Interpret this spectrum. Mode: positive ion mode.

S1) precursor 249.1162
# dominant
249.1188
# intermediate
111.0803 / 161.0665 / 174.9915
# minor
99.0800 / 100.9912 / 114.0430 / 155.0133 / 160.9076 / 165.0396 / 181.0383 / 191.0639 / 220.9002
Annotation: Low-mass fragments fit 111.0803 C7H11O+, 99.0800 C6H11O+. No confident formula. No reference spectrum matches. Elutes at 0.9 min.

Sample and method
Species: Homo sapiens
MS platform: maXis
Study design: Fecal samples from American Gut Project participants, a subset chosen for high or low plant consumption.
Preparation in this study: Fecal samples extracted with ethanol; C18 reversed-phase UPLC on a Bruker maXis Impact, positive-mode LC-MS/MS.
Material: feces
Extract: ethanol
Method: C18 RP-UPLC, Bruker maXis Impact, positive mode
Dataset: AGP high/low plant consumption subset
